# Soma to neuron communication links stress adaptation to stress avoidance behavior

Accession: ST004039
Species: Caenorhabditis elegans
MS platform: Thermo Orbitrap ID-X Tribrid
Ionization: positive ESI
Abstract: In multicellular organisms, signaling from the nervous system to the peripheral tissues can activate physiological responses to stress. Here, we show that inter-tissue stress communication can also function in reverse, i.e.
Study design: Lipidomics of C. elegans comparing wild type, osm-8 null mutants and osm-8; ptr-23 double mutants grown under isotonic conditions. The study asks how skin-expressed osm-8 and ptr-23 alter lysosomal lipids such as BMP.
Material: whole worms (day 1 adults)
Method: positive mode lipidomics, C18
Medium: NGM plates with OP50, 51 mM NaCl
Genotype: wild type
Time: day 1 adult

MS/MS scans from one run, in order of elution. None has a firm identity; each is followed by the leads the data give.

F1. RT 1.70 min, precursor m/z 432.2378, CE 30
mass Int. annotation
183.001 33
135.081 169 C9H11O+
119.085 1000 C9H11+
88.112 117 C5H14N+
Annotation: Tentative composition C24H34NO6+. The spectrum may be mixed.

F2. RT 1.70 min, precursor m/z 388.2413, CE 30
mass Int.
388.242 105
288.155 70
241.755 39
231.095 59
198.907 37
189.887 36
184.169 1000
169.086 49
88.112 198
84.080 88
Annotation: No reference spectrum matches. Candidate ion formulas, none certain: C22H34N3OS+, score 0.57. Top candidate: [M+H]+ of C22H33N3OS. Assuming C22H34N3OS+: fragments: 231.095 C13H15N2S+, 184.169 C11H22NO+, 88.112 C5H14N+, 84.080 C5H10N+. The spectrum may be mixed.

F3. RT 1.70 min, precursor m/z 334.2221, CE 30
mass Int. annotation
204.053 214
169.086 403 C9H13O3+
115.075 549 C6H11O2+
113.059 491 C6H9O2+
111.080 446 C7H11O+
109.064 261 C7H9O+
101.060 450 C5H9O2+
99.044 365 C5H7O2+
97.065 1000 C6H9O+
95.085 398 C7H11+
Annotation: Likely formula C16H28O6 ([M+NH4]+, ion C16H32NO6+). The spectrum may be mixed.

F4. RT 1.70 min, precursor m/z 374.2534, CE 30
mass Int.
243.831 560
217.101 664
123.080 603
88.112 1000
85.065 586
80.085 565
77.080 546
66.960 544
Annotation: Tentative composition C19H36NO6+. A better scan would help confirm this. The spectrum may be mixed.

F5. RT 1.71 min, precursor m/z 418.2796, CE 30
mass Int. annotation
238.862 587
208.767 587
99.044 724 C5H7O2+
97.065 520 C6H9O+
88.112 1000 C5H14N+
59.060 728
Annotation: Tentative composition C21H40NO7+. A better scan would help confirm this. The spectrum may be mixed.

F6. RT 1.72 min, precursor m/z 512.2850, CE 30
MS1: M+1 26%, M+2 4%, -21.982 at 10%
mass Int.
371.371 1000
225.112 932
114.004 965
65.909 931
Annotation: Tentative composition C26H42NO9+. A better scan would help confirm this. Much of the strong signal is not assigned to this ion.

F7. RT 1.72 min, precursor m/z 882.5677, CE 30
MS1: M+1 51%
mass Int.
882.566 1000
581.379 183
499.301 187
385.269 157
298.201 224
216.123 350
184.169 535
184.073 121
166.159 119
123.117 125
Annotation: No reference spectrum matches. No formula scored well. Fragments with one fitting formula: 166.159 C11H20N+, 123.117 C9H15+.

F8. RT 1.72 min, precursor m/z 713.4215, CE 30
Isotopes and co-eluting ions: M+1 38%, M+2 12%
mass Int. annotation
713.420 383 precursor
499.301 158 C25H43N2O8+
298.201 318 C16H28NO4+
242.138 66 C12H20NO4+
216.123 1000 C10H18NO4+
184.073 81
166.158 57 C11H20N+
159.065 63 C7H11O4+
123.117 172 C9H15+
84.081 62 C5H10N+
Annotation: Tentative composition C36H61N2O12+.

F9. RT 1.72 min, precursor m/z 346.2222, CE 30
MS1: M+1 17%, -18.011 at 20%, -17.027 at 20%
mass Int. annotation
277.941 758
99.044 1000 C5H7O2+
97.065 828 C6H9O+
64.010 729
Annotation: Tentative composition C17H32NO6+.

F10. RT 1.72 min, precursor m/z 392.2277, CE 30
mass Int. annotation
213.261 354
149.023 936 C8H5O3+
123.081 748 C8H11O+
115.075 454 C6H11O2+
113.059 630 C6H9O2+
101.059 671 C5H9O2+
99.044 654 C5H7O2+
97.065 1000 C6H9O+
88.112 798 C5H14N+
Annotation: Tentative composition C18H34NO8+. A better scan would help confirm this. The spectrum may be mixed.

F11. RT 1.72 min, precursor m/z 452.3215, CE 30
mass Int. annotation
317.196 530
255.158 340
163.133 853 C8H19O3+
155.071 708 C8H11O3+
145.121 1000 C8H17O2+
137.927 210
120.088 226
119.085 899 C9H11+
99.044 263 C5H7O2+
89.060 649 C4H9O2+
Annotation: [M+NH4]+ of C22H42O8; a weak lead is Bis[2-(2-butoxyethoxy)ethyl] hexandioate, CCCCOCCOCCOC(=O)CCCCC(=O)OCCOCCOCCCC or something close to it. A better scan would help confirm this. The spectrum may be mixed.
Candidates for C22H42O8 [M+NH4]+, with the chance of each: Bis[2-(2-butoxyethoxy)ethyl] hexandioate, CCCCOCCOCCOC(=O)CCCCC(=O)OCCOCCOCCCC: 0.22 | bis[2-[2-(2-methylpropoxy)ethoxy]ethyl] hexanedioate, CC(C)COCCOCCOC(=O)CCCCC(=O)OCCOCCOCC(C)C: 0.03 | something else: 0.75

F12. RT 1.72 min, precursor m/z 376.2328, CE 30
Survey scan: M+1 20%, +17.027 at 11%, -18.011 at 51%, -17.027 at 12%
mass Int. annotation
113.060 962 C6H9O2+
101.060 552 C5H9O2+
99.044 1000 C5H7O2+
97.065 994 C6H9O+
88.112 757 C5H14N+
59.061 538
Annotation: Tentative composition C18H34NO7+. A better scan would help confirm this.

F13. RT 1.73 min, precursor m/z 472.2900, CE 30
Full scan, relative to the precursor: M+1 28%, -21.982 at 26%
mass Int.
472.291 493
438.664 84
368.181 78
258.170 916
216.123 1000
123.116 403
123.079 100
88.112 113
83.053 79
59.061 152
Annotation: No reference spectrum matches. Candidate ion formulas, none certain: C24H42NO8+, score 0.88. Assuming C24H42NO8+: fragments: 258.170 C13H24NO4+, 216.123 C10H18NO4+, 123.116 C9H15+, 123.079 C8H11O+.

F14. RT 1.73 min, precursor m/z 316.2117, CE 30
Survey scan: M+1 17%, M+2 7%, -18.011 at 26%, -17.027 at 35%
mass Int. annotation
316.211 1000 precursor
216.123 568 C10H18NO4+
168.097 228
123.116 399 C9H15+
123.081 280 C8H11O+
111.080 319 C7H11O+
111.044 311 C6H7O2+
102.091 956 C5H12NO+
101.141 238
64.040 235
Annotation: Tentative composition C16H30NO5+.
Candidates for C16H29NO5 [M+H]+, with the chance of each: COC(=O)CCC(=O)OCCN1C(C)(C)CC(O)CC1(C)C: 0.30 | something else: 0.70

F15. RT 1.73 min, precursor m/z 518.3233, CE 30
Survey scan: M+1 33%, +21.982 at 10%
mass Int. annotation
202.182 23
184.073 1000 C5H15NO4P+
184.052 39
157.922 21
88.112 29
58.064 21
Annotation: Tentatively the lipid LPC 18:3 (C26H48NO7P, [M+H]+).

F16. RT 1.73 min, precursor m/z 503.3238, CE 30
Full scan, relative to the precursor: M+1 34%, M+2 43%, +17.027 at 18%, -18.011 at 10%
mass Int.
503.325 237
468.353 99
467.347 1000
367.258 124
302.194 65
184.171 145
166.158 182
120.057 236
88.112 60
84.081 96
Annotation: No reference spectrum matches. No formula scored well. Neutral losses: HCl to 467.347. Fragments with one fitting formula: 166.158 C11H20N+, 88.112 C5H14N+, 84.081 C5H10N+.

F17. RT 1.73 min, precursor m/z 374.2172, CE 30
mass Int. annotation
355.090 384
351.740 375
155.843 489
113.059 431 C6H9O2+
109.065 493 C7H9O+
88.112 1000 C5H14N+
74.096 431 C4H12N+
63.043 368 C2H7O2+
Annotation: Tentative composition C18H32NO7+. A better scan would help confirm this. The spectrum may be mixed.

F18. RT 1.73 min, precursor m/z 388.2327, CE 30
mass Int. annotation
288.154 49
231.094 86
220.880 37
220.111 38
184.169 1000 C11H22NO+
114.113 39
88.112 133 C5H14N+
84.081 39
73.005 42
67.930 39
Annotation: Tentative composition C19H34NO7+. A better scan would help confirm this. The spectrum may be mixed.

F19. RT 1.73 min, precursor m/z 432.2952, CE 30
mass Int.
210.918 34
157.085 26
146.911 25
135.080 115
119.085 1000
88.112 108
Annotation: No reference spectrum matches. Candidate ion formulas, none certain: C22H42NO7+, score 0.89. Assuming C22H42NO7+: peaks explained: 135.080 C9H11O+, 119.085 C9H11+. The spectrum may be mixed.

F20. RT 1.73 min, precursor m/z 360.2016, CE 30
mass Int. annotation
163.076 999 C10H11O2+
153.033 474
107.140 448
102.901 497
88.112 1000 C5H14N+
59.060 407
58.903 433
Annotation: Tentative composition C17H30NO7+. A better scan would help confirm this. The spectrum may be mixed.

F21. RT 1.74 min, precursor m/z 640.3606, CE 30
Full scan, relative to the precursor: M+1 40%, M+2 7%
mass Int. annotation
640.363 15 precursor
185.077 13
184.073 1000 C5H15NO4P+
125.000 13
104.107 16
86.096 32
Annotation: Tentative composition C33H55NO9P+.

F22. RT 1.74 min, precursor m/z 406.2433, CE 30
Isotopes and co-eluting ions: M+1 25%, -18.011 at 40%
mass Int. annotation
144.101 352 C7H14NO2+
99.044 348 C5H7O2+
97.961 294
88.112 1000 C5H14N+
82.104 375
70.885 307
Annotation: Tentative composition C19H36NO8+. A better scan would help confirm this.

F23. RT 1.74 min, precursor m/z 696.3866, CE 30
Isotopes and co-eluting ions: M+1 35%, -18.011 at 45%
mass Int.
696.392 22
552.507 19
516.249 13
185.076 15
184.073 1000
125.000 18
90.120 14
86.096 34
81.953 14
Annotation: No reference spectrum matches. Candidate ion formulas, none certain: C41H55NNaO7+, score 0.17.

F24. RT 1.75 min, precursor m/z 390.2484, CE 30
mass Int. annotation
184.170 1000 C11H22NO+
153.943 374
101.060 412 C5H9O2+
99.044 538 C5H7O2+
97.064 504 C6H9O+
88.112 739 C5H14N+
Annotation: Tentative composition C19H36NO7+. A better scan would help confirm this. The spectrum may be mixed.

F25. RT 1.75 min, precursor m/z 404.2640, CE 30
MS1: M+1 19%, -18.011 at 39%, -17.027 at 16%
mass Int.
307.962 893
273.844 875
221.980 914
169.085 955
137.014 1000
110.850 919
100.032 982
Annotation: Tentative composition C20H38NO7+. A better scan would help confirm this. Much of the strong signal is not assigned to this ion.

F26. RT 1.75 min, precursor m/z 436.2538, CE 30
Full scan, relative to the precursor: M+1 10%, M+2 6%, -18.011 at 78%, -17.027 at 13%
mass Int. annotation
218.870 273
121.102 314 C9H13+
120.089 1000
119.086 968 C9H11+
113.059 280 C6H9O2+
103.040 306 C4H7O3+
99.044 584 C5H7O2+
97.065 298 C6H9O+
92.112 277
Annotation: Tentative composition C20H38NO9+. This spectrum alone may not be enough to confirm it.

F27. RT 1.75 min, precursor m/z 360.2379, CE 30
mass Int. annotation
251.274 475
251.145 547
163.075 1000 C10H11O2+
134.050 466
88.112 871 C5H14N+
Annotation: Tentative composition C18H34NO6+. A better scan would help confirm this. The spectrum may be mixed.
Candidates for C18H33NO6 [M+H]+, with the chance of each: OCC1NC(C(O)CCCCC2CCCC3(CCCO3)O2)C(O)C1O: 0.14 | something else: 0.86

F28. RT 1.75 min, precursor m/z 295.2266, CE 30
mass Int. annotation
177.129 599
123.116 718 C9H15+
123.080 1000 C8H11O+
104.079 571
71.086 700 C5H11+
Annotation: Tentative composition C18H31O3+. The spectrum may be mixed.

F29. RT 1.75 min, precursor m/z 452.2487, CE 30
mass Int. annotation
425.416 210
239.149 204 C10H23O6+
163.133 375 C8H19O3+
157.087 195
155.070 204 C8H11O3+
145.122 335 C8H17O2+
119.085 1000 C9H11+
119.076 208
99.044 235 C5H7O2+
89.059 257 C4H9O2+
Annotation: Tentative composition C20H38NO10+. This spectrum alone may not be enough to confirm it. The spectrum may be mixed.

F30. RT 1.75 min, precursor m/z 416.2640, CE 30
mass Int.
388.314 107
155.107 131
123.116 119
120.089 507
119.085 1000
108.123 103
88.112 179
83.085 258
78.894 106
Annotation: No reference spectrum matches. No formula scored well. Fragments with one fitting formula: 123.116 C9H15+, 119.085 C9H11+, 88.112 C5H14N+, 83.085 C6H11+. The spectrum may be mixed.

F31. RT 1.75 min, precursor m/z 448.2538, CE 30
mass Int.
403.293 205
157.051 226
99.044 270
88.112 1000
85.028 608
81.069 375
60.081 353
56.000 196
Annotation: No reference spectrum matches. Candidate ion formulas, none certain: C21H38NO9+, score 0.80. Assuming C21H38NO9+: main product ions: 99.044 C5H7O2+, 85.028 C4H5O2+, 81.069 C6H9+. The spectrum may be mixed.

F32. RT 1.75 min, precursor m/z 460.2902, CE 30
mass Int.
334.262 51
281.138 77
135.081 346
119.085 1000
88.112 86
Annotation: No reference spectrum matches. No formula scored well. Fragments with one fitting formula: 135.081 C9H11O+, 119.085 C9H11+, 88.112 C5H14N+. The spectrum may be mixed.

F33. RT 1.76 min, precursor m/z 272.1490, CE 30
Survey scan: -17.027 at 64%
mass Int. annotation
255.122 377 C13H19O5+ (NH3 lost)
226.831 257
210.760 248
167.107 1000 C10H15O2+
111.044 914 C6H7O2+
100.098 227
Annotation: Likely formula C13H18O5 ([M+NH4]+, ion C13H22NO5+).

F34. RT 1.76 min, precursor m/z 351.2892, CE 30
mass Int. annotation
160.067 522
123.117 1000 C9H15+
123.080 722 C8H11O+
101.059 639 C5H9O2+
97.101 610 C7H13+
Annotation: Tentative composition C22H39O3+. The spectrum may be mixed.
Candidates for C22H38O3 [M+H]+, with the chance of each: 3-[(E)-octadec-1-enyl]oxolane-2,5-dione, CCCCCCCCCCCCCCCCC=CC1CC(=O)OC1=O: 0.18 | 3-[(E)-octadec-2-enyl]oxolane-2,5-dione, CCCCCCCCCCCCCCCC=CCC1CC(=O)OC1=O: 0.05 | 3-octadec-1-en-3-yloxolane-2,5-dione, C=CC(CCCCCCCCCCCCCCC)C1CC(=O)OC1=O: 0.04 | something else: 0.73
